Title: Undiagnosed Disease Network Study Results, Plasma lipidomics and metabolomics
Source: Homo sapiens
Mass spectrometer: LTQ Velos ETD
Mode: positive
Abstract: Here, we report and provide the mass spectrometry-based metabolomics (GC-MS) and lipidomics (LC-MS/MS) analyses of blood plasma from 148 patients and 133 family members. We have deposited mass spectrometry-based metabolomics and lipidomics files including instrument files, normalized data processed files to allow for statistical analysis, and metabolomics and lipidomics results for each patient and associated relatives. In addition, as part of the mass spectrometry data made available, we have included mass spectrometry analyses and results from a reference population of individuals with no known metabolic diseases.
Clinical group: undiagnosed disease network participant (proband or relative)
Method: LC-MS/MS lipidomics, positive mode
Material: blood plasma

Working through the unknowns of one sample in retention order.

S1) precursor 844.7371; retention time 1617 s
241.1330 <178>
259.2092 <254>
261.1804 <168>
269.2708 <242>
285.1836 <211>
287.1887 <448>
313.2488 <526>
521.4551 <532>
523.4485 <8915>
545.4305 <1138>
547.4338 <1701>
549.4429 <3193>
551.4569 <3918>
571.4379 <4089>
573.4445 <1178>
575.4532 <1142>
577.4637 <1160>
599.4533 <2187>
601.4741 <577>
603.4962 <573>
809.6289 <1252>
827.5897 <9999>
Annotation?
Tentative composition C53H98NO6+. Much of the strong signal is not assigned to this ion.

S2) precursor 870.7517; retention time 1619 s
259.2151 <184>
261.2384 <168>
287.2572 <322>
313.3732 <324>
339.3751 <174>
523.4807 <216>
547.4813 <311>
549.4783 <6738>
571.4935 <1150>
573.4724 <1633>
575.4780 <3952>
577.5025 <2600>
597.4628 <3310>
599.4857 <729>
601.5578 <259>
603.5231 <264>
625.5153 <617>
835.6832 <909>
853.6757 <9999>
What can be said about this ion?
The ion is C55H100NO6+. Much of the strong signal is not assigned to this ion.

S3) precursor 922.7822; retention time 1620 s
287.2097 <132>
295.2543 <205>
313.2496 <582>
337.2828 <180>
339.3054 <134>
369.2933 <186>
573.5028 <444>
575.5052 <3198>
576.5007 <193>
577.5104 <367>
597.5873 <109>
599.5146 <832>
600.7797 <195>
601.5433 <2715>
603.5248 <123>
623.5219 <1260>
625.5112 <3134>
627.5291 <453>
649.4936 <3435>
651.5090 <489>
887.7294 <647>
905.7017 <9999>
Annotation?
The ion is C59H104NO6+. Much of the strong signal is not assigned to this ion.

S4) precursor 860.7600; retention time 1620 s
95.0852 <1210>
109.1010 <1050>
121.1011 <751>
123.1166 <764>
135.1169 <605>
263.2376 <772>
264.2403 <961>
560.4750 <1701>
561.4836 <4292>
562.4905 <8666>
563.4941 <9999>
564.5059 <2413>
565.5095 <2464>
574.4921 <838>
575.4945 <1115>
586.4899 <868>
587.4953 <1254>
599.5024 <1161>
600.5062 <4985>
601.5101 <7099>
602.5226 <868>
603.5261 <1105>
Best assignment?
The ion is C54H100NO6+. The selected precursor is its M+2 isotope peak.

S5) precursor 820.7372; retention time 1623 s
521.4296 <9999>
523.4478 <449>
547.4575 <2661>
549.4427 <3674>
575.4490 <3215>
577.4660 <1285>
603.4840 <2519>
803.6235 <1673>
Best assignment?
The ion is C51H98NO6+. This scan alone may not settle the call. Much of the strong signal is not assigned to this ion.

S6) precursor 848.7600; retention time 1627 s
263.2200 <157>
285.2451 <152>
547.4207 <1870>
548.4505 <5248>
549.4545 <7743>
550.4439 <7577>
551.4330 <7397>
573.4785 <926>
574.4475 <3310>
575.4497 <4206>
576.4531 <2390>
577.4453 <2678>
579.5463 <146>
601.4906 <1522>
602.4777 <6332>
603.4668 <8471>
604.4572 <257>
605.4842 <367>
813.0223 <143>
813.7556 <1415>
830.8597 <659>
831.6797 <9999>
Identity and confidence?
Tentative composition C53H100NO6+. The selected precursor is its M+2 isotope peak.

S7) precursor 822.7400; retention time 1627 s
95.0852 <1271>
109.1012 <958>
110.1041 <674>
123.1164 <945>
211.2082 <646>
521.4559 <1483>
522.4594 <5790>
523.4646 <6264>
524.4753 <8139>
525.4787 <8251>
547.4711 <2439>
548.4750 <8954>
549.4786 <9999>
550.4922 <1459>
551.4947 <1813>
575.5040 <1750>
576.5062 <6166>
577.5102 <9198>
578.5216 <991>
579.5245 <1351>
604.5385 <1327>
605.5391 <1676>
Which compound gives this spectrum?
Tentative composition C51H98NO6+. The selected precursor is its M+2 isotope peak.

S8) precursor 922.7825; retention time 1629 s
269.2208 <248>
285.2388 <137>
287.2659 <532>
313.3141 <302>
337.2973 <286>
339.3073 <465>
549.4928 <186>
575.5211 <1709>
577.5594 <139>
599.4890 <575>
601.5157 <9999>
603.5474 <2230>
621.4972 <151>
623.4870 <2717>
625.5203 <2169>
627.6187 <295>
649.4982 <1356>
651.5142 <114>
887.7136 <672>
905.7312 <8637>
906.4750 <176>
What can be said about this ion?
Tentative composition C59H104NO6+.

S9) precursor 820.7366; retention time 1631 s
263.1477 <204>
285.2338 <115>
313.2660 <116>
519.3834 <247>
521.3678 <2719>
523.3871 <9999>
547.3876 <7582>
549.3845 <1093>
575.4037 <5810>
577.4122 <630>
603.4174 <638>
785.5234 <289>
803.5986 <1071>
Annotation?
The ion is C51H98NO6+. This scan alone may not settle the call. Much of the strong signal is not assigned to this ion.

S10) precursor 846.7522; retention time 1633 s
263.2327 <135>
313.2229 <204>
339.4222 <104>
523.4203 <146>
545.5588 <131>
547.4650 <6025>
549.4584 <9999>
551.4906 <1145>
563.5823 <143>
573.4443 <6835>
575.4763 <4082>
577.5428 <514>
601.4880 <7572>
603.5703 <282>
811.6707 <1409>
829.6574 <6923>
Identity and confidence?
The ion is C53H100NO6+. This scan alone may not settle the call. Much of the strong signal is not assigned to this ion.

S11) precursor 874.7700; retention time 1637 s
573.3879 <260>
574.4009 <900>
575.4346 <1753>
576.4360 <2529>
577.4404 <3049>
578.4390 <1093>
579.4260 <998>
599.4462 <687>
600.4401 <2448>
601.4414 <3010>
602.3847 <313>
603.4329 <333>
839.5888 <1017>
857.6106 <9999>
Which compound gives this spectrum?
Tentative composition C55H102NO6+. The selected precursor is its M+2 isotope peak.

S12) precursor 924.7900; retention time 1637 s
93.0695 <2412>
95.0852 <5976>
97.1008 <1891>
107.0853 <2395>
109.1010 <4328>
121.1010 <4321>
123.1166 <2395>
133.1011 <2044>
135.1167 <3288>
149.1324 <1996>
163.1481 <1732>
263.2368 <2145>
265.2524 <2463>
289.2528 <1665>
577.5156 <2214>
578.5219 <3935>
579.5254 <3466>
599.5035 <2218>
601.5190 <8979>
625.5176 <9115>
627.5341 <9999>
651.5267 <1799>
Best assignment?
Tentative composition C59H104NO6+.

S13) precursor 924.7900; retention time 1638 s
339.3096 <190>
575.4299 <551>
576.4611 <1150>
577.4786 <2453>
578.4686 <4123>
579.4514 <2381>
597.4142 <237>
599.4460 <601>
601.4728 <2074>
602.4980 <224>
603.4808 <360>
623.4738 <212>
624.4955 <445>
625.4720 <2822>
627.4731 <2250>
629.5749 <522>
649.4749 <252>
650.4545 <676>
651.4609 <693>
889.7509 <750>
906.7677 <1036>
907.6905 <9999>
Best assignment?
Tentative composition C59H104NO6+. The selected precursor is its M+2 isotope peak.

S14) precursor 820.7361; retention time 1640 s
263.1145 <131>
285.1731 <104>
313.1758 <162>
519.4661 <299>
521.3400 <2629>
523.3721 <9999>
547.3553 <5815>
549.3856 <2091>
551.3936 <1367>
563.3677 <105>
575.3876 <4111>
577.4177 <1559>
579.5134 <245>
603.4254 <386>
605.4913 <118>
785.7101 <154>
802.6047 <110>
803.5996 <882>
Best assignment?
The ion is C51H98NO6+. This scan alone may not settle the call. Much of the strong signal is not assigned to this ion.

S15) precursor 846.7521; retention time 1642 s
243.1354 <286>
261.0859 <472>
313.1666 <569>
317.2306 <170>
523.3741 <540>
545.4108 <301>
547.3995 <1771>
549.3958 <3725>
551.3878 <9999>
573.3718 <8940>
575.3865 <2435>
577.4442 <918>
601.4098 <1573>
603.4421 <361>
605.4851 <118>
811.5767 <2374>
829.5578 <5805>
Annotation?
Tentative composition C53H100NO6+. This scan alone may not settle the call. Much of the strong signal is not assigned to this ion.

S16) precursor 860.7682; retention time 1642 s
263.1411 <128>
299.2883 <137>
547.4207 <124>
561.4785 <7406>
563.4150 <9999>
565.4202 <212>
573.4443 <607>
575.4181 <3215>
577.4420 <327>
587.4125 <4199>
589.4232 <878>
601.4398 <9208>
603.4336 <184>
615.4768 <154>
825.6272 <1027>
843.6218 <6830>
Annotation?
Tentative composition C54H102NO6+. This scan alone may not settle the call. Much of the strong signal is not assigned to this ion.

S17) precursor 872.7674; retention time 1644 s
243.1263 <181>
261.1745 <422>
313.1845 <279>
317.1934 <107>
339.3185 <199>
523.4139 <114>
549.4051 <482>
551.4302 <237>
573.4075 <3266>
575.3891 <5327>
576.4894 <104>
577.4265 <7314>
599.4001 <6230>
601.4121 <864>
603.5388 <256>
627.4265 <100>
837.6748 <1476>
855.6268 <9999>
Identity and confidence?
Tentative composition C55H102NO6+. Much of the strong signal is not assigned to this ion.

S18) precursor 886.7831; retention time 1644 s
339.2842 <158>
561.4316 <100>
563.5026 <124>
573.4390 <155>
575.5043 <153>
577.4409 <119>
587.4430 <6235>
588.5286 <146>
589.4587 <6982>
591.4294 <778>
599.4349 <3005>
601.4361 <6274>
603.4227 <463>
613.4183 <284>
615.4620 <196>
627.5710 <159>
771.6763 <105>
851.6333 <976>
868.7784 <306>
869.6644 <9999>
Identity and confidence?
Tentative composition C56H104NO6+. Much of the strong signal is not assigned to this ion.

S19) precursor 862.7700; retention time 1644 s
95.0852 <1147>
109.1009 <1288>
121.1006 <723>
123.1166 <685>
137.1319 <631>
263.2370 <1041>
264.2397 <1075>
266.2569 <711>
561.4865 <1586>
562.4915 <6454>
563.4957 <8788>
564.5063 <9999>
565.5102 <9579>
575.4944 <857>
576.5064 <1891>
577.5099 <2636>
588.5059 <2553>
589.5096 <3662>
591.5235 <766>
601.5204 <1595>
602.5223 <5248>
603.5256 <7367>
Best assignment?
Tentative composition C54H102NO6+. The selected precursor is its M+2 isotope peak.

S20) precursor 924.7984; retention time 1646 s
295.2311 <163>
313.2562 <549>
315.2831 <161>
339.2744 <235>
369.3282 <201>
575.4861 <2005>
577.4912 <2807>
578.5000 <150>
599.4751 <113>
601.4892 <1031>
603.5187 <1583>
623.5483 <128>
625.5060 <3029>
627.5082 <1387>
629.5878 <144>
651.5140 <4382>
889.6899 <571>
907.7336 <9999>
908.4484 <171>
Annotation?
Tentative composition C59H106NO6+. Much of the strong signal is not assigned to this ion.

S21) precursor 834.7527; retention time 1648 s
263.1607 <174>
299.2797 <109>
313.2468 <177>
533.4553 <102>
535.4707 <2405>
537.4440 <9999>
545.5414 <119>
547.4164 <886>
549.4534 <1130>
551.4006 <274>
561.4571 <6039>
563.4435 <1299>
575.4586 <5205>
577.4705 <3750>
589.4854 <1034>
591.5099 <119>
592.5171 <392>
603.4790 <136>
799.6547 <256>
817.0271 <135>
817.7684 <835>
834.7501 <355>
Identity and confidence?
The ion is C52H100NO6+. This scan alone may not settle the call.

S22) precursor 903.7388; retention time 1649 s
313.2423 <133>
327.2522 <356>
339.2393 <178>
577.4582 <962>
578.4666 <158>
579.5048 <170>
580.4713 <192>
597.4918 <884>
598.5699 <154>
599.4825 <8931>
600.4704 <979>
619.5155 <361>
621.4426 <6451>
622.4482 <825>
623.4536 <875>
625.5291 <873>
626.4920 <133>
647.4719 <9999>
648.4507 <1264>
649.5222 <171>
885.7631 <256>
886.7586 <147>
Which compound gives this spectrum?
The ion is C57H100NaO6+. This scan alone may not settle the call.
